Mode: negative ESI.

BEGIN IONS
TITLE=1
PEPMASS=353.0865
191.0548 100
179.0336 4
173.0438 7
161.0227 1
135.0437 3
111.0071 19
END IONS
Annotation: [M-H]- of C16H18O9, probably Chlorogenic Acid, O=C(C=Cc1ccc(O)c(O)c1)OC1CC(O)(C(=O)O)CC(O)C1O. Class: Organooxygen compounds. (p = 0.87). Eluted at 542 s. Energy setting: 30.
Peak formulas, by exact mass: 191.0548 C7H11O6- quinate; 179.0336 C9H7O4- caffeate; 173.0438 C7H9O5- (*C1CC(O)(C(=O)O)CC(O)C1O); 111.0071 C5H3O3-
Candidates for C16H18O9 [M-H]-, with the chance of each: Chlorogenic Acid, O=C(C=Cc1ccc(O)c(O)c1)OC1CC(O)(C(=O)O)CC(O)C1O, p=87%; something else, p=13%

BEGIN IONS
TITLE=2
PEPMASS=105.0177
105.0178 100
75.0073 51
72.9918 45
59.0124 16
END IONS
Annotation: Best ion formula, uncertain: C3H5O4-. (p = 0.85). Eluted at 542 s. Energy setting: 30.
Peak formulas, by exact mass: 105.0178 C3H5O4- (precursor); 75.0073 C2H3O3- loss of CH2O; 72.9918 C2HO3- loss of CH4O; 59.0124 C2H3O2- loss of CH2O2

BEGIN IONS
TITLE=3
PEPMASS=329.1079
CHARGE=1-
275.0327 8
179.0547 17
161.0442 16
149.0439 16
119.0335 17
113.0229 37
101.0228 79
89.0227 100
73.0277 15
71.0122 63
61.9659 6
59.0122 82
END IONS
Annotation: C11H21O11-; most likely C11H22O11 as [M-H]-. No structure assigned. (p = 0.83). Eluted at 542 s. Energy setting: 30.
Peak formulas, by exact mass: 179.0547 C6H11O6- loss of C5H10O5; 161.0442 C6H9O5- loss of C5H12O6; 149.0439 C5H9O5- loss of C6H12O6; 119.0335 C4H7O4-; 113.0229 C5H5O3-; 101.0228 C4H5O3-; 89.0227 C3H5O3-; 73.0277 C3H5O2-; 71.0122 C3H3O2-; 59.0122 C2H3O2-
Candidates for C11H22O11 [M-H]-, with the chance of each: OCC(O)C(OC1OC(CO)C(O)C(O)C1O)C(O)C(O)O, p=14%; OCC1OC(OCC(O)C(O)C(O)C(O)O)C(O)C(O)C1O, p=4%; OCC(O)C(O)C(O)C(O)OC1OC(CO)C(O)C(O)C1O (in silico), p=4%; something else, p=78%

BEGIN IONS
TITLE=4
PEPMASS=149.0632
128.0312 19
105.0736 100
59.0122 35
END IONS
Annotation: Best ion formula, uncertain: C6H13O2S-. (p = 0.50) The spectrum may be mixed. Eluted at 543 s. Energy setting: 30.
Peak formulas, by exact mass: 105.0736 C5H13S- loss of CO2; 59.0122 C2H3O2- loss of C4H10S

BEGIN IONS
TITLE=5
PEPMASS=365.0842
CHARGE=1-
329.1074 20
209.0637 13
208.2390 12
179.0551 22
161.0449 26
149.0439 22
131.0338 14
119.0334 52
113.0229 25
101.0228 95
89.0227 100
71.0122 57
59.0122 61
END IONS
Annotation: Best ion formula, uncertain: C11H22ClO11-. Another ion of the same compound would help confirm this. (p = 0.77). Eluted at 543 s. Energy setting: 30.
Peak formulas, by exact mass: 329.1074 C11H21O11- loss of HCl; 209.0637 C7H13O7- loss of C4H9ClO4; 179.0551 C6H11O6- loss of C5H11ClO5; 161.0449 C6H9O5-; 149.0439 C5H9O5-; 131.0338 C5H7O4-; 119.0334 C4H7O4-; 113.0229 C5H5O3-; 101.0228 C4H5O3-; 89.0227 C3H5O3-; 71.0122 C3H3O2-; 59.0122 C2H3O2-

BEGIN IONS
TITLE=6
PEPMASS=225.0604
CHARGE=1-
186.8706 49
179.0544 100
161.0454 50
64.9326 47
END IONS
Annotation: Best ion formula, uncertain: C7H13O8-. (p = 0.83). Eluted at 543 s. Energy setting: 30.
Peak formulas, by exact mass: 179.0544 C6H11O6- loss of CH2O2; 161.0454 C6H9O5- loss of CH2O2 + H2O

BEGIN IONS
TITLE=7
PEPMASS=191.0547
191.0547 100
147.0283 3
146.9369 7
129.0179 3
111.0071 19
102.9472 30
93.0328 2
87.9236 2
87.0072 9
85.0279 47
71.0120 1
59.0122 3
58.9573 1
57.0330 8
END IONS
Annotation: [M-H]- of C7H12O6, probably Quinic acid, O=C(O)C1(O)CC(O)C(O)C(O)C1. Class: Organooxygen compounds. (p = 0.87) The spectrum may be mixed. Eluted at 544 s. Energy setting: 30.
Peak formulas, by exact mass: 191.0547 C7H11O6- (precursor); 147.0283 C5H7O5- loss of C2H4O; 129.0179 C5H5O4- loss of C2H6O2; 111.0071 C5H3O3- loss of C2H8O3; 87.0072 C3H3O3- loss of C4H8O3; 85.0279 C4H5O2- loss of C3H6O4; 59.0122 C2H3O2- acetate or sugar cross-ring ion; 57.0330 C3H5O- loss of C4H6O5
Candidates for C7H12O6 [M-H]-, with the chance of each: Quinic acid, O=C(O)C1(O)CC(O)C(O)C(O)C1, p=87%; something else, p=13%

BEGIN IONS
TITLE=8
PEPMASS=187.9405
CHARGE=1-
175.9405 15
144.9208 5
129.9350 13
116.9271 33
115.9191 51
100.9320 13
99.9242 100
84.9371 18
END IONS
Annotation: Likely inorganic or metal-containing ion. (p = 0.80). Eluted at 544 s. Energy setting: 30.

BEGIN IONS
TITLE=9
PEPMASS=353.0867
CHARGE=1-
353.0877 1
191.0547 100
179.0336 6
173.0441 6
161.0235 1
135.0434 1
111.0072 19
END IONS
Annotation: [M-H]- of C16H18O9; best candidate, uncertain: Chlorogenic Acid, O=C(C=Cc1ccc(O)c(O)c1)OC1CC(O)(C(=O)O)CC(O)C1O. Class: Cinnamic acids and derivatives. (p = 0.53). Eluted at 545 s. Energy setting: 30.
Peak formulas, by exact mass: 353.0877 C16H17O9- (precursor); 191.0547 C7H11O6- loss of C9H6O3; 179.0336 C9H7O4- loss of C7H10O5; 173.0441 C7H9O5- loss of C9H8O4; 111.0072 C5H3O3-
Candidates for C16H18O9 [M-H]-, with the chance of each: Chlorogenic Acid, O=C(C=Cc1ccc(O)c(O)c1)OC1CC(O)(C(=O)O)CC(O)C1O, p=53%; 1-Caffeoylquinic acid, O=C(C=Cc1ccc(O)c(O)c1)OC1(C(=O)O)CC(O)C(O)C(O)C1, p=5%; Cryptochlorogenic acid, O=C(C=Cc1ccc(O)c(O)c1)OC1C(O)CC(O)(C(=O)O)CC1O, p=5%; something else, p=37%

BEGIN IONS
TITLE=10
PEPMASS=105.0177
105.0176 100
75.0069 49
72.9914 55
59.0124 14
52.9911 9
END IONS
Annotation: Best ion formula, uncertain: C3H5O4-. (p = 0.85). Eluted at 546 s. Energy setting: 30.
Peak formulas, by exact mass: 105.0176 C3H5O4- (precursor); 75.0069 C2H3O3- loss of CH2O; 72.9914 C2HO3- loss of CH4O; 59.0124 C2H3O2- loss of CH2O2

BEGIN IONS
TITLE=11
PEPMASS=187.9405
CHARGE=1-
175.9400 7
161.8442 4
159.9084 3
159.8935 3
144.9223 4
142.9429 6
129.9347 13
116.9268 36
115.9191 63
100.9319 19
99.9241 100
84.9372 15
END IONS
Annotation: Likely inorganic or metal-containing ion. (p = 0.80). Eluted at 547 s. Energy setting: 30.

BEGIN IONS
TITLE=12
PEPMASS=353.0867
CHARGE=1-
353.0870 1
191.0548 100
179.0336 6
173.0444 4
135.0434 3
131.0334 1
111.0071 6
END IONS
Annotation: [M-H]- of C16H18O9, probably Chlorogenic Acid, O=C(C=Cc1ccc(O)c(O)c1)OC1CC(O)(C(=O)O)CC(O)C1O. Class: Cinnamic acids and derivatives. (p = 0.82). Eluted at 548 s. Energy setting: 30.
Peak formulas, by exact mass: 353.0870 C16H17O9- (precursor); 191.0548 C7H11O6- quinate; 179.0336 C9H7O4- caffeate; 173.0444 C7H9O5- (*C1CC(O)(C(=O)O)CC(O)C1O); 111.0071 C5H3O3-
Candidates for C16H18O9 [M-H]-, with the chance of each: Chlorogenic Acid, O=C(C=Cc1ccc(O)c(O)c1)OC1CC(O)(C(=O)O)CC(O)C1O, p=82%; Cryptochlorogenic acid, O=C(C=Cc1ccc(O)c(O)c1)OC1C(O)CC(O)(C(=O)O)CC1O, p=4%; something else, p=14%

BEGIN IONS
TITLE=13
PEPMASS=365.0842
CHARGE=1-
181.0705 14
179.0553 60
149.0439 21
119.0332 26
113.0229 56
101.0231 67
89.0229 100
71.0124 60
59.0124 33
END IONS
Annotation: C11H22ClO11-; most likely C11H22O11 as [M+Cl]-. No structure assigned. Another ion of the same compound would help confirm this. (p = 0.77). Eluted at 550 s. Energy setting: 30.
Peak formulas, by exact mass: 181.0705 C6H13O6- loss of C5H9ClO5; 179.0553 C6H11O6- loss of C5H11ClO5; 149.0439 C5H9O5-; 119.0332 C4H7O4-; 113.0229 C5H5O3-; 101.0231 C4H5O3-; 89.0229 C3H5O3-; 71.0124 C3H3O2-; 59.0124 C2H3O2-

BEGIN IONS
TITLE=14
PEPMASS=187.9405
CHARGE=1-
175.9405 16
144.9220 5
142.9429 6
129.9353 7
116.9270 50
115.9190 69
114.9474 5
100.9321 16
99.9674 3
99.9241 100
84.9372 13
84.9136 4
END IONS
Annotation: Likely inorganic or metal-containing ion. (p = 0.80). Eluted at 551 s. Energy setting: 30.

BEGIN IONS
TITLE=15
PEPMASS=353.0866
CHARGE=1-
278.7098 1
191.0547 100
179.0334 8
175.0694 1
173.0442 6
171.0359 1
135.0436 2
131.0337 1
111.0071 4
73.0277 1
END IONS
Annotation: [M-H]- of C16H18O9, probably Chlorogenic Acid, O=C(C=Cc1ccc(O)c(O)c1)OC1CC(O)(C(=O)O)CC(O)C1O. Class: Organooxygen compounds. (p = 0.88). Eluted at 551 s. Energy setting: 30.
Peak formulas, by exact mass: 191.0547 C7H11O6- quinate; 179.0334 C9H7O4- caffeate; 173.0442 C7H9O5- (*C1CC(O)(C(=O)O)CC(O)C1O); 111.0071 C5H3O3-
Candidates for C16H18O9 [M-H]-, with the chance of each: Chlorogenic Acid, O=C(C=Cc1ccc(O)c(O)c1)OC1CC(O)(C(=O)O)CC(O)C1O, p=88%; something else, p=12%

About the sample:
Organism or sample type: Homo sapiens
Instrument: Thermo Q Exactive Plus Orbitrap
Study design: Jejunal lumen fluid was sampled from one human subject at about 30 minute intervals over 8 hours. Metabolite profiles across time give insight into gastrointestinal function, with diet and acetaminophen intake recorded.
Sample: method: HILIC, negative mode; time: time point 6; material: jejunum lumen supernatant; factor: Time point 6
Title: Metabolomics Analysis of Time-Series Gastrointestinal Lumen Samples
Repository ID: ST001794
